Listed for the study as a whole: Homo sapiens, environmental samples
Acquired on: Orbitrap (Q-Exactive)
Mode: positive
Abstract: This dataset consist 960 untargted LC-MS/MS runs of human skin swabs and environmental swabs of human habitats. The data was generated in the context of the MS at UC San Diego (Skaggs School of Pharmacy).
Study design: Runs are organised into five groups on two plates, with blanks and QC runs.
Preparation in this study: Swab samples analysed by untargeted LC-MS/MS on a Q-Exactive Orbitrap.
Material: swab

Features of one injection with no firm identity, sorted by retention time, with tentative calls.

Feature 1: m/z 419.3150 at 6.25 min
strong (>30%): 149.0234 [C8H5O3+] 357.2088 85.1018 [C6H13+]
medium (5-30%): 375.2252 337.1885 355.1947 339.2034 150.0283
weak (<5%): 111.0813 284.1718
ID: [M+H]+ of C26H42O4; a weak lead is Diisononyl phthalate, CC(C)CCCCCCOC(=O)c1ccccc1C(=O)OCCCCCCC(C)C or something close to it. Class: Benzene and substituted derivatives.
Chance of each structure for C26H42O4 [M+H]+: Diisononyl phthalate, CC(C)CCCCCCOC(=O)c1ccccc1C(=O)OCCCCCCC(C)C 56% | Dinonyl phthalate, CCCCCCCCCOC(=O)c1ccccc1C(=O)OCCCCCCCCC 4% | none of these 40%

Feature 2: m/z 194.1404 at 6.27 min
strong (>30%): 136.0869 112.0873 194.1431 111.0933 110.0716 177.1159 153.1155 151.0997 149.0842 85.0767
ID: Low-mass fragments fit 136.0869 C7H10N3+, 112.0873 C5H10N3+, 110.0716 C5H8N3+, 85.0767 C4H9N2+. Often a marker: 110.0716 (histidine immonium); isomers are possible.

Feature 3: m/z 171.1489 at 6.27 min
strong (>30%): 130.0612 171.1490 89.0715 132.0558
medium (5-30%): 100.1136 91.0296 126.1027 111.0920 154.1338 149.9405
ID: Tentative composition C9H19N2O+. The call may need more than this one scan. Much of the strong signal is not assigned to this ion.

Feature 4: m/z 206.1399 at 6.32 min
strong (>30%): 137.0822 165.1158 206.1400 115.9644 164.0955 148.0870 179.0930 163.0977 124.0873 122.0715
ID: Tentative composition C10H16N5+.

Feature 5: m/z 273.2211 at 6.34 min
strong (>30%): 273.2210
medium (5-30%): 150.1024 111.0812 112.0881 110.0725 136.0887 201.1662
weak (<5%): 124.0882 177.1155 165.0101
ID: Tentative composition C19H29O+. This scan alone may not settle the call.

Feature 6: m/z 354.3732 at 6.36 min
strong (>30%): 354.3728 [C23H48NO+ precursor]
medium (5-30%): 284.2946 [C18H38NO+ (loss of C5H10)]
weak (<5%): 283.1795 308.9046 89.0612 133.0875 285.3018 311.1742 81.0710 [C6H9+] 88.0766 [C4H10NO+]
ID: Likely amylamine-C18:0, CCCCCCCCCCCCCCCCCC(=O)NCCCCC or a close isomer (C23H47NO, [M+H]+). Class: Fatty Acyls.
Chance of each structure for C23H47NO [M+H]+: N-(3-methylbutyl)octadecanamide, CCCCCCCCCCCCCCCCCC(=O)NCCC(C)C 7% | amylamine-C18:0, CCCCCCCCCCCCCCCCCC(=O)NCCCCC 5% | CCCCCCCCCCCCCCCCCC(=O)NCC(C)CC (in silico) 4% | none of these 84%

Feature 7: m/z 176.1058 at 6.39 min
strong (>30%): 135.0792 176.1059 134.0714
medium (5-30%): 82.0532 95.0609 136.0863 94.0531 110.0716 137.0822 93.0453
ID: Low-mass fragments fit 134.0714 C7H8N3+, 110.0716 C5H8N3+.

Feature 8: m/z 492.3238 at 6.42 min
strong (>30%): 363.1717 [C20H28O4P+] 307.1091 [C16H20O4P+] 251.0466 [C12H12O4P+] 419.2343 [C24H36O4P+ (loss of C4H11N)]
medium (5-30%): 364.1751 475.2967 [C28H44O4P+ (loss of NH3)] 420.2375 308.1127 476.3009 252.0540
ID: [M+NH4]+ of C28H43O4P; best candidate, uncertain: bis(2,4-ditert-butylphenyl) hydrogen phosphate, CC(C)(C)c1ccc(OP(=O)(O)Oc2ccc(C(C)(C)C)cc2C(C)(C)C)c(C(C)(C)C)c1. Class: Organic phosphoric acids and derivatives.
Chance of each structure for C28H43O4P [M+NH4]+: bis(2,4-ditert-butylphenyl) hydrogen phosphate, CC(C)(C)c1ccc(OP(=O)(O)Oc2ccc(C(C)(C)C)cc2C(C)(C)C)c(C(C)(C)C)c1 64% | bis(2,6-ditert-butylphenyl) hydrogen phosphate, CC(C)(C)c1cccc(C(C)(C)C)c1OP(=O)(O)Oc1c(C(C)(C)C)cccc1C(C)(C)C 4% | bis(3,5-ditert-butylphenyl) hydrogen phosphate, CC(C)(C)c1cc(OP(=O)(O)Oc2cc(C(C)(C)C)cc(C(C)(C)C)c2)cc(C(C)(C)C)c1 3% | none of these 29%

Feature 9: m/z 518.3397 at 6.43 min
strong (>30%): 363.1718 [C20H28O4P+] 307.1091 [C16H20O4P+] 251.0467 [C12H12O4P+] 419.2343 [C24H36O4P+ (loss of C6H13N)]
medium (5-30%): 475.2967 [C28H44O4P+ (loss of C2H5N)] 364.1748 308.1121 420.2379 476.3097 252.0538
ID: Tentative composition C30H49NO4P+.

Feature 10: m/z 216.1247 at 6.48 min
strong (>30%): 175.0979 [C9H11N4+ (loss of C2H3N)] 216.1247 [C11H14N5+ precursor] 134.0715 [C7H8N3+ (loss of C4H6N2)] 176.0951 135.0681 177.1001 176.1072 149.0820 [C7H9N4+ (loss of C4H5N)] 148.0868 [C8H10N3+ (loss of C3H4N2)]
medium (5-30%): 173.0821 [C9H9N4+ (loss of C2H5N)]
ID: Tentative composition C11H14N5+. The call may need more than this one scan.

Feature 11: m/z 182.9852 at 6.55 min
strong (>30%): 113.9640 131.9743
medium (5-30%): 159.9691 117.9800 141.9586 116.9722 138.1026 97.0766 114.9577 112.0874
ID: Likely inorganic or metal-containing ion.

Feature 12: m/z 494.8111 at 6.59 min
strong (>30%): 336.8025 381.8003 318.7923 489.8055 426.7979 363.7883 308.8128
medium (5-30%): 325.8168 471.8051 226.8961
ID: Likely inorganic or metal-containing ion.

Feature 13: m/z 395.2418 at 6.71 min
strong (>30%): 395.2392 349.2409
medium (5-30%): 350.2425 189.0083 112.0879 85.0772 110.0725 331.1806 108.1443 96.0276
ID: Tentative composition C20H36NaO6+. This scan alone may not settle the call.

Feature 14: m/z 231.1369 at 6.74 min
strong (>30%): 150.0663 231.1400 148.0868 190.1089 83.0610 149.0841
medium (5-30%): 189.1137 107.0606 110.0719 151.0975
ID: Low-mass fragments fit 148.0868 C8H10N3+, 83.0610 C4H7N2+.

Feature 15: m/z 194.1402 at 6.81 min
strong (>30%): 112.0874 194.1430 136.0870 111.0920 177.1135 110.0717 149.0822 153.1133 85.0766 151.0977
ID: Neutral losses: NH3 to 177.1135, C2H7N to 149.0822. Tentative formulas, best first: C9H16N5+ (score 0.89, explains 75%). If right, neutral C9H15N5, [M+H]+. If C9H16N5+: fragments: 153.1133 C7H13N4+, 151.0977 C7H11N4+, 149.0822 C7H9N4+, 136.0870 C7H10N3+, 112.0874 C5H10N3+, 111.0920 C6H11N2+, 110.0717 C5H8N3+, 85.0766 C4H9N2+.
